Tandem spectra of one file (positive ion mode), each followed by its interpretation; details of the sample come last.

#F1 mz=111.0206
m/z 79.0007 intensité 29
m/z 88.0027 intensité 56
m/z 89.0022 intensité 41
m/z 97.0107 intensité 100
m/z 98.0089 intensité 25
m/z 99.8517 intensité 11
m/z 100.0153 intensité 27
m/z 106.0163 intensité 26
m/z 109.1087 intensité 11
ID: Best ion formula, uncertain: C2H8O3P+. A better scan would help confirm this. Much of the strong signal is not assigned to this ion. RT = 730 s

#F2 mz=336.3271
m/z 83.0848 intensité 14 "C6H11+"
m/z 85.1033 intensité 5
m/z 95.0862 intensité 9 "C7H11+"
m/z 97.0999 intensité 10 "C7H13+"
m/z 109.1008 intensité 11 "C8H13+"
m/z 121.1045 intensité 5
m/z 123.1191 intensité 9
m/z 137.1313 intensité 6 "C10H17+ (loss of C12H25NO)"
m/z 142.1232 intensité 9 "C8H16NO+ (loss of C14H26)"
m/z 151.1486 intensité 5 "C11H19+ (loss of C11H23NO)"
m/z 212.2029 intensité 11
m/z 224.0700 intensité 17
m/z 240.2323 intensité 7 "C15H30NO+ (loss of C7H12)"
m/z 252.2315 intensité 5 "C16H30NO+ (loss of C6H12)"
m/z 301.2873 intensité 10 "C22H37+ (loss of H2O + NH3)"
m/z 319.2994 intensité 86 "C22H39O+ (loss of NH3)"
m/z 320.3067 intensité 8
m/z 336.3270 intensité 100 "C22H42NO+ (precursor)"
ID: Tentatively the lipid FA 22:2 amide (C22H41NO, [M+H]+). RT = 682 s

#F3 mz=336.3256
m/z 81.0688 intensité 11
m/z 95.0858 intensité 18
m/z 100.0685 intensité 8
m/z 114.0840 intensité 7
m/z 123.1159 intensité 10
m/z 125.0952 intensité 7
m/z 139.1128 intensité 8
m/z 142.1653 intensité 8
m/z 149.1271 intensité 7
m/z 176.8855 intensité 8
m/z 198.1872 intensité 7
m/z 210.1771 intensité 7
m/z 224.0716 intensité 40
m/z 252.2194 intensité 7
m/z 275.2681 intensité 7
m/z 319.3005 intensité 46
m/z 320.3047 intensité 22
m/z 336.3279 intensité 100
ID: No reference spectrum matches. No formula scored well. RT = 683 s

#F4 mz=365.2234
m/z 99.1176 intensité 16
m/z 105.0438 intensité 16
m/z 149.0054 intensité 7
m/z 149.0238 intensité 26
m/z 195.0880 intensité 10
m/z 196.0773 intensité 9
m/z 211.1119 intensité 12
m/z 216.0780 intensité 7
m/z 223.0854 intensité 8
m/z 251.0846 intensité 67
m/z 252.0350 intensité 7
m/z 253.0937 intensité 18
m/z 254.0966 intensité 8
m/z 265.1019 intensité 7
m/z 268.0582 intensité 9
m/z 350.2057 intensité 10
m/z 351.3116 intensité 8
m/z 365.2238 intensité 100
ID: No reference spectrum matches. No formula scored well. RT = 682 s

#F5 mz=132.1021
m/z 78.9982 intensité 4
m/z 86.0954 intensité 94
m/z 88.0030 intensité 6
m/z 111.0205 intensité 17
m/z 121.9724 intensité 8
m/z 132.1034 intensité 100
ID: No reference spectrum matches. Formula candidates: C6H14NO2+ (46% of fragment height). Mass differences fit CH2O2 to 86.0954. RT = 710 s

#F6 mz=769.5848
m/z 120.9685 intensité 4
m/z 124.9978 intensité 4
m/z 146.9818 intensité 10
m/z 164.0071 intensité 6
m/z 184.0733 intensité 100 "C5H15NO4P+"
m/z 185.0760 intensité 6
m/z 563.5365 intensité 4
m/z 564.5437 intensité 5
m/z 585.5321 intensité 4
m/z 627.5340 intensité 8
m/z 628.5388 intensité 4
m/z 629.5476 intensité 19
m/z 630.5500 intensité 4
m/z 630.6250 intensité 7
m/z 709.5129 intensité 28 "C41H74O7P+ (loss of C2H8N2)"
m/z 710.5126 intensité 6 "C40H73NO7P+ (loss of C3H9N)"
m/z 711.5266 intensité 7 "C41H76O7P+ (loss of C2H6N2)"
m/z 769.5930 intensité 24
ID: Probably SM 38:4;O3, C43H81N2O7P, as [M+H]+. RT = 731 s

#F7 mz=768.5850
m/z 146.9788 intensité 12
m/z 184.0733 intensité 100 "C5H15NO4P+"
m/z 185.0743 intensité 6
m/z 186.0766 intensité 4
m/z 341.2997 intensité 4
m/z 563.5480 intensité 8
m/z 564.5525 intensité 4
m/z 585.5208 intensité 4 "C39H69O3+ (loss of C5H14NO4P)"
m/z 625.5186 intensité 22
m/z 626.5182 intensité 13
m/z 627.5310 intensité 3
m/z 709.5161 intensité 28 "C41H74O7P+ (loss of C3H9N)"
m/z 710.5109 intensité 6 "C40H73NO7P+ (loss of C4H10)"
m/z 764.6089 intensité 6
m/z 765.6088 intensité 9
m/z 766.5361 intensité 14
m/z 766.6318 intensité 4
m/z 768.5875 intensité 62 "C44H83NO7P+ (precursor)"
ID: Probably PC O-36:4, C44H82NO7P, as [M+H]+. RT = 715 s

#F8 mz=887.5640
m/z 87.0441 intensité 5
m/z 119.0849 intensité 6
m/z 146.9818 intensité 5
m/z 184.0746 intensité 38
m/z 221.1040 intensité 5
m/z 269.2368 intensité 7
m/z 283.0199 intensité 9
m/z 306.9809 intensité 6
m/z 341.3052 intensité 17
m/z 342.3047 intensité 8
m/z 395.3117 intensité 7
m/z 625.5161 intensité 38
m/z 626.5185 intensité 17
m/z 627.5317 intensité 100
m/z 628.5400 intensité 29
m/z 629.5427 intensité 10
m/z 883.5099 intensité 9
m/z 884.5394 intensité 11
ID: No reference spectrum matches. No formula scored well. RT = 749 s

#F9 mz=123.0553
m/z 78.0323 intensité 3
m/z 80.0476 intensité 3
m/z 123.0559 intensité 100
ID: Best ion formula, uncertain: C6H7N2O+. A better scan would help confirm this. RT = 699 s

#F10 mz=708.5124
m/z 184.0734 intensité 74 "C5H15NO4P+"
m/z 363.1715 intensité 8
m/z 383.1361 intensité 26
m/z 439.2036 intensité 43
m/z 440.2013 intensité 11 "C18H35NO9P+"
m/z 495.2617 intensité 60
m/z 496.2711 intensité 9
m/z 551.3357 intensité 48 "C27H52O9P+ (loss of C10H23N)"
m/z 552.3293 intensité 13 "C26H51NO9P+ (loss of C11H24)"
m/z 565.5579 intensité 16
m/z 607.3940 intensité 41 "C31H60O9P+ (loss of C6H15N)"
m/z 608.3929 intensité 18 "C30H59NO9P+ (loss of C7H16)"
m/z 663.4534 intensité 54 "C35H68O9P+ (loss of C2H7N)"
m/z 664.4579 intensité 20
m/z 705.5782 intensité 9
m/z 706.5469 intensité 21
m/z 706.8035 intensité 13
m/z 708.5095 intensité 100 "C37H75NO9P+ (precursor)"
ID: Best ion formula, uncertain: C37H75NO9P+. A better scan would help confirm this. RT = 741 s

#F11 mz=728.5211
m/z 86.0976 intensité 4
m/z 124.9996 intensité 3
m/z 146.9825 intensité 16 "C4H4O4P+"
m/z 184.0733 intensité 100
m/z 185.0759 intensité 2
m/z 339.2880 intensité 11
m/z 340.2915 intensité 2
m/z 392.2994 intensité 3
m/z 523.4681 intensité 7
m/z 524.4676 intensité 3
m/z 545.4537 intensité 6
m/z 546.4554 intensité 5
m/z 589.5607 intensité 4
m/z 590.5671 intensité 2
m/z 669.4474 intensité 7 "C35H67NaO8P+ (loss of C3H9N)"
m/z 670.4504 intensité 4
m/z 728.5192 intensité 37 "C38H76NNaO8P+ (precursor)"
ID: Best ion formula, uncertain: C38H76NNaO8P+. Class: Glycerophospholipids. RT = 701 s

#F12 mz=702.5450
m/z 86.0898 intensité 7
m/z 124.9995 intensité 11 "C2H6O4P+"
m/z 133.1627 intensité 8
m/z 184.0742 intensité 100 "C12H10NO+"
m/z 311.1545 intensité 7
m/z 311.2575 intensité 12 "C19H35O3+"
m/z 313.2776 intensité 36 "C22H35N+•"
m/z 314.2964 intensité 7
m/z 339.2967 intensité 29
m/z 364.2559 intensité 8
m/z 390.2764 intensité 9 "C20H41NO4P+"
m/z 393.3036 intensité 7
m/z 478.5337 intensité 8 "C33H68N+"
m/z 561.5283 intensité 25
m/z 563.5226 intensité 10
m/z 564.5085 intensité 8 "C32H71NO4P+ (loss of C7H6O3)"
m/z 699.3893 intensité 9
m/z 702.5471 intensité 49 "C39H77NO7P+ (precursor)"
ID: Best ion formula, uncertain: C39H77NO7P+. Class: Glycerophospholipids. RT = 730 s

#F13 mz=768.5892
m/z 86.0952 intensité 5 "C5H12N+"
m/z 124.9982 intensité 6 "C2H6O4P+"
m/z 146.9838 intensité 11 "C4H4O4P+"
m/z 184.0736 intensité 100 "C5H15NO4P+"
m/z 185.0779 intensité 10
m/z 341.3041 intensité 9 "C21H41O3+"
m/z 563.5396 intensité 9 "C37H71O3+"
m/z 625.5190 intensité 35
m/z 626.5164 intensité 9
m/z 627.5267 intensité 7
m/z 709.5130 intensité 26 "C41H74O7P+ (loss of C3H9N)"
m/z 710.5087 intensité 9 "C40H73NO7P+ (loss of C4H10)"
m/z 764.6085 intensité 11
m/z 765.5247 intensité 6
m/z 765.5988 intensité 11
m/z 766.5446 intensité 21
m/z 766.6226 intensité 6
m/z 768.5902 intensité 72 "C44H83NO7P+ (precursor)"
ID: Tentatively the lipid PC O-36:4 (C44H82NO7P, [M+H]+). A better scan would help confirm this. RT = 710 s

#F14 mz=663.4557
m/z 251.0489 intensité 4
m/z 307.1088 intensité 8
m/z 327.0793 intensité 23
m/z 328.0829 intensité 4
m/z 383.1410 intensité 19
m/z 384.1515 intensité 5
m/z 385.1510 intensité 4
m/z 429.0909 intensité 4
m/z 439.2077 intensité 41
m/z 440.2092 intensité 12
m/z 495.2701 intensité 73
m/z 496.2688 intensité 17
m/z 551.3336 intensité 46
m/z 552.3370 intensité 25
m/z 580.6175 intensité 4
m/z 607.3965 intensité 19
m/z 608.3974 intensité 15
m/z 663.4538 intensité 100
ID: Ion formula C42H64O4P+; adduct and structure open. RT = 745 s

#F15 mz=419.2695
m/z 171.1404 intensité 4
m/z 194.0904 intensité 3
m/z 262.0781 intensité 3
m/z 274.0936 intensité 3
m/z 275.0814 intensité 3
m/z 276.0804 intensité 3
m/z 276.1014 intensité 3 "C18H14NO2+ (loss of C9H21N)"
m/z 277.0968 intensité 18 "C17H13N2O2+ (loss of C10H22)"
m/z 291.1127 intensité 8 "C18H15N2O2+ (loss of C9H20)"
m/z 306.1364 intensité 44 "C19H18N2O2+•"
m/z 307.1450 intensité 34 "C19H19N2O2+ (loss of C8H16)"
m/z 308.1423 intensité 3
m/z 319.1383 intensité 4
m/z 348.1817 intensité 26 "C22H24N2O2+•"
m/z 349.1860 intensité 8
m/z 361.1973 intensité 3
m/z 362.1717 intensité 4
m/z 419.2680 intensité 100 "C27H35N2O2+ (precursor)"
ID: Best ion formula, uncertain: C27H35N2O2+. RT = 711 s

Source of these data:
Organism: Mus musculus
Acquired on: maXis
Run details: health: autism spectrum disorder model
Study: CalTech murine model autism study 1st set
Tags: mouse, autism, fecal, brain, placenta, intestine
